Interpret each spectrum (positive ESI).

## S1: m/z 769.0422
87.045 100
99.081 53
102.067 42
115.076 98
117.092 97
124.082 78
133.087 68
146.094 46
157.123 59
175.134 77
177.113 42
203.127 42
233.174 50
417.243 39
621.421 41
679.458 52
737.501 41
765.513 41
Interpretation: Low-mass fragments fit 87.045 C4H7O2+. No formula scored well. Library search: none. Elutes at 9.7 min.

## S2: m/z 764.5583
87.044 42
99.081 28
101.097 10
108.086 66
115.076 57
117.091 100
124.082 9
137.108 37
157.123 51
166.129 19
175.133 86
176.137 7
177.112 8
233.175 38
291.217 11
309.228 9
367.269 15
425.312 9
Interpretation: Ion formula probably C44H79NO7P+. A better scan would help confirm this. Elutes at 9.7 min.
Assigned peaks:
- m/z 87.044 C4H7O2+
- m/z 99.081 C6H11O+
- m/z 101.097 C6H13O+
- m/z 115.076 C6H11O2+
- m/z 117.091 C6H13O2+
- m/z 157.123 C9H17O2+
- m/z 175.133 C9H19O3+
- m/z 233.175 C12H25O4+

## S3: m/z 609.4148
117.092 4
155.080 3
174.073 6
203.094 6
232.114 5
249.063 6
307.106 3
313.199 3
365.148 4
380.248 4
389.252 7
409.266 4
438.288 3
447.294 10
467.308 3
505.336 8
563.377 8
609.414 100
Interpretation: Losses from the precursor: C2H6O to 563.377. No formula scored well. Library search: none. Elutes at 10.6 min.

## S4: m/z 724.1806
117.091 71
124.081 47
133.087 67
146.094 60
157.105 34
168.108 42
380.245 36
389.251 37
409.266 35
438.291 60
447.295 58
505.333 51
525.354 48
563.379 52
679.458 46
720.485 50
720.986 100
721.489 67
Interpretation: No formula scored well. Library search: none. Elutes at 9.5 min.

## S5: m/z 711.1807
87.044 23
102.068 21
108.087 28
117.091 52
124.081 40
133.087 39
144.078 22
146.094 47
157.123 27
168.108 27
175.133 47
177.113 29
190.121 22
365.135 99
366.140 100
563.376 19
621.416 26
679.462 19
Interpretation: Low-mass fragments fit 87.044 C4H7O2+. No formula scored well. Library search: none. Elutes at 9.7 min.

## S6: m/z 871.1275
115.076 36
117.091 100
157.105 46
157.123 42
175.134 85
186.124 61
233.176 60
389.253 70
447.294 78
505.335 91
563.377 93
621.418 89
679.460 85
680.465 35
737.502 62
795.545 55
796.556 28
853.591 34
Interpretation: No formula scored well. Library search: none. Elutes at 10.3 min.

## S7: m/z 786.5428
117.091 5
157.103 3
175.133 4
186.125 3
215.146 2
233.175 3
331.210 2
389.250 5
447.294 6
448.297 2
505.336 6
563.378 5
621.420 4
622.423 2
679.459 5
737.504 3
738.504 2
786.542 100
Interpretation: Ion formula probably C44H78NNaO7P+. This ion alone may not settle the call. Elutes at 9.6 min.
Assigned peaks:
- m/z 117.091 C6H13O2+
- m/z 157.103 C12H13+
- m/z 175.133 C9H19O3+
- m/z 186.125 C11H17NNa+
- m/z 233.175 C12H25O4+
- m/z 786.542 precursor

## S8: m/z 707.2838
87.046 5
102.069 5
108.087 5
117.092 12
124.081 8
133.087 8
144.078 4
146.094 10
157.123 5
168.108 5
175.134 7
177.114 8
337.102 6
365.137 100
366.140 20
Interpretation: [2M+Na]+ of C20H22O5; best candidate, uncertain: Di(propylene glycol) dibenzoate, CC(COCC(C)OC(=O)c1ccccc1)OC(=O)c1ccccc1. This ion alone may not settle the call. Elutes at 9.8 min.
Assigned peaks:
- m/z 87.046 C4H7O2+
- m/z 117.092 C6H13O2+
- m/z 157.123 C9H17O2+
- m/z 175.134 C9H19O3+

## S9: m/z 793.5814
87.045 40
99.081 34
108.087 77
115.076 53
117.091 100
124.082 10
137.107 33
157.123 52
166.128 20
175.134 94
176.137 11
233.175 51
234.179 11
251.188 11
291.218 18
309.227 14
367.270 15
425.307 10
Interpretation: Low-mass fragments fit 87.045 C4H7O2+. No formula scored well. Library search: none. Elutes at 9.9 min.

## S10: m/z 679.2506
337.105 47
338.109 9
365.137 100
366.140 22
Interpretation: Tentative formulas, best first: C40H39O10+ (score 0.09, explains 91%); C29H43O18+ (score 0.08, explains 91%). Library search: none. Elutes at 9.4 min.

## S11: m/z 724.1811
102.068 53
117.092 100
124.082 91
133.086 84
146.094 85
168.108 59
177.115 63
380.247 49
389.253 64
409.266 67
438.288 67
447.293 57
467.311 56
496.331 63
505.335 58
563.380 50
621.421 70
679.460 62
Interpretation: No formula scored well. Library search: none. Elutes at 9.7 min.

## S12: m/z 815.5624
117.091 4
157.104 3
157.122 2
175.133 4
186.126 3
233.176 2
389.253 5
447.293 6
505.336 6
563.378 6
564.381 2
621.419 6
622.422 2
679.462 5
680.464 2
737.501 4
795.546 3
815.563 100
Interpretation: Ion formula probably C46H81NaO8P+. This ion alone may not settle the call. Elutes at 9.9 min.

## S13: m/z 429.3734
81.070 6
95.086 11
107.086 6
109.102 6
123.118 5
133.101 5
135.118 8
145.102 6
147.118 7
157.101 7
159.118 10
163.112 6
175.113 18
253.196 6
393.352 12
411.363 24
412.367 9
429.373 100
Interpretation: [M+H]+ of C29H48O2; a weak lead is CCC(CCC(C)C1CCC2C3C(=O)C=C4CC(O)CCC4(C)C3CCC12C)C(C)C or something close to it. Elutes at 9.4 min.
Assigned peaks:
- m/z 81.070 C6H9+
- m/z 95.086 C7H11+
- m/z 107.086 C8H11+
- m/z 109.102 C8H13+
- m/z 123.118 C9H15+
- m/z 133.101 C10H13+
- m/z 135.118 C10H15+
- m/z 145.102 C11H13+
- m/z 147.118 C11H15+
- m/z 157.101 C12H13+
- m/z 159.118 C12H15+
- m/z 163.112 C11H15O+
- m/z 175.113 C12H15O+
- m/z 393.352 C29H45+ loss of 2 H2O
- m/z 411.363 C29H47O+ loss of H2O
- m/z 429.373 precursor
Possible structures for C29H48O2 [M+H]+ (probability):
- CCC(CCC(C)C1CCC2C3C(=O)C=C4CC(O)CCC4(C)C3CCC12C)C(C)C: 0.24
- 6alpha-hydroxystigmast-4-en-3-one, CCC(CCC(C)C1CCC2C3CC(O)C4=CC(=O)CCC4(C)C3CCC12C)C(C)C: 0.10
- CCC(CCC(C)C1CCC2C3C(C=O)=C4CC(O)CCC4(C)C3CCC12C)C(C)C: 0.05
- something else: 0.61

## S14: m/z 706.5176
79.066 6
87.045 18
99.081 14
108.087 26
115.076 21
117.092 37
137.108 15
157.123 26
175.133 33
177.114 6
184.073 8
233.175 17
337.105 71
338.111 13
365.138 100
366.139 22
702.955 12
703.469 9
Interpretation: Ion formula probably C41H73NO6P+. This ion alone may not settle the call. Elutes at 9.3 min.

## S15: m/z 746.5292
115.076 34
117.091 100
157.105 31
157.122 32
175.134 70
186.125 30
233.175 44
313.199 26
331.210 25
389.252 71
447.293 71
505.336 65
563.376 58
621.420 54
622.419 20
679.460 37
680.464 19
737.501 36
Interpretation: Tentative formulas, best first: C40H77NO9P+ (score 0.16, explains 91%). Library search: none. Elutes at 9.4 min.

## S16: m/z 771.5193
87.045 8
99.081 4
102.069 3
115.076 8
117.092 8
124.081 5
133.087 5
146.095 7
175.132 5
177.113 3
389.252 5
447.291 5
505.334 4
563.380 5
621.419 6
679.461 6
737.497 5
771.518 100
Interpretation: Low-mass fragments fit 87.045 C4H7O2+. No formula scored well. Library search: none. Elutes at 9.8 min.

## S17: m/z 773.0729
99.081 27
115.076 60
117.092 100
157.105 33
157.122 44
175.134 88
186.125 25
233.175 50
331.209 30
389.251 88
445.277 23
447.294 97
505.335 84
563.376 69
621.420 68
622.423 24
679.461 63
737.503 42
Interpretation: No formula scored well. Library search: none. Elutes at 9.7 min.

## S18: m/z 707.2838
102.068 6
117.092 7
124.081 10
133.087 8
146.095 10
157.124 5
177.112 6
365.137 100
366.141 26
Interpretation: [2M+Na]+ of C20H22O5; a weak lead is Di(propylene glycol) dibenzoate, CC(COCC(C)OC(=O)c1ccccc1)OC(=O)c1ccccc1 or something close to it. This ion alone may not settle the call. Elutes at 10.0 min.
Assigned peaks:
- m/z 117.092 C6H13O2+
- m/z 157.124 C9H17O2+

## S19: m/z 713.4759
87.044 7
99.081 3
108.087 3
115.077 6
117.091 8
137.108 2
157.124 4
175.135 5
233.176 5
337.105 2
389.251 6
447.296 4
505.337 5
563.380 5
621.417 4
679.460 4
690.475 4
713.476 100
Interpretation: Low-mass fragments fit 157.124 C9H17O2+, 87.044 C4H7O2+. No formula scored well. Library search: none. Elutes at 9.4 min.

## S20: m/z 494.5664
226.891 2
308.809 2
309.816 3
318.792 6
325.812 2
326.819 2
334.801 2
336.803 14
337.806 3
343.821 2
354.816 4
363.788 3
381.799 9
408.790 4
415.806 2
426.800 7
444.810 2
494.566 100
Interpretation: Reads as inorganic or metal-containing ion. Elutes at 10.6 min.

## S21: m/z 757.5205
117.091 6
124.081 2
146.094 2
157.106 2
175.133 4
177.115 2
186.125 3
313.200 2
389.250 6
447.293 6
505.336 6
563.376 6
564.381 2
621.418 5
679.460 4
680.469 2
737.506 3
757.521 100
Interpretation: Ion formula probably C42H75N2NaO6P+. This ion alone may not settle the call. Elutes at 9.4 min.
Assigned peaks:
- m/z 117.091 C6H13O2+
- m/z 146.094 C8H13NNa+
- m/z 175.133 C9H19O3+
- m/z 186.125 C11H17NNa+
- m/z 447.293 C20H45N2NaO5P+
- m/z 757.521 precursor

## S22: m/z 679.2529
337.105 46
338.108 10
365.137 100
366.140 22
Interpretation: No formula scored well. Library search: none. Elutes at 9.9 min.

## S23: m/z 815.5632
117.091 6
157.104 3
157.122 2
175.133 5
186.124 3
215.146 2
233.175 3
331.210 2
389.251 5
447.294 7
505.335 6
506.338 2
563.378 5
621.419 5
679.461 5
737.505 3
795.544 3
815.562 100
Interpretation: Ion formula probably C46H81NaO8P+. This ion alone may not settle the call. Elutes at 9.8 min.
Assigned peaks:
- m/z 117.091 C6H13O2+
- m/z 157.122 C9H17O2+
- m/z 175.133 C9H19O3+
- m/z 215.146 C15H19O+
- m/z 233.175 C12H25O4+
- m/z 737.505 C40H75NaO8P+ loss of C6H6
- m/z 815.562 precursor

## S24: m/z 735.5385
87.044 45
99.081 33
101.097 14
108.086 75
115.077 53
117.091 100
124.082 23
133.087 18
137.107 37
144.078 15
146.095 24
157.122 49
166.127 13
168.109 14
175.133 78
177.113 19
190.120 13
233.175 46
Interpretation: Ion formula probably C42H76N2O6P+. A better scan would help confirm this. Elutes at 9.5 min.
Assigned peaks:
- m/z 87.044 C4H7O2+
- m/z 99.081 C6H11O+
- m/z 101.097 C6H13O+
- m/z 115.077 C6H11O2+
- m/z 117.091 C6H13O2+
- m/z 137.107 C8H13N2+
- m/z 146.095 C10H12N+
- m/z 157.122 C9H17O2+
- m/z 175.133 C9H19O3+

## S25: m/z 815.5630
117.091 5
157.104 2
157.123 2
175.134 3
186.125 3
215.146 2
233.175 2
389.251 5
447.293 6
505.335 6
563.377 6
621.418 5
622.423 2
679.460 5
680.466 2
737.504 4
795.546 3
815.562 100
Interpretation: Ion formula probably C46H81NaO8P+. This ion alone may not settle the call. Elutes at 9.9 min.

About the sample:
Source: Homo sapiens
Instrument: maXis
Preparation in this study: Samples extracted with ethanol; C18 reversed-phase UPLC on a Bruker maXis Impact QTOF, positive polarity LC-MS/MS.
Clinical group: healthy late preterm infant
Material: oral cavity swab
Method: C18 RP-UPLC maXis Impact positive mode
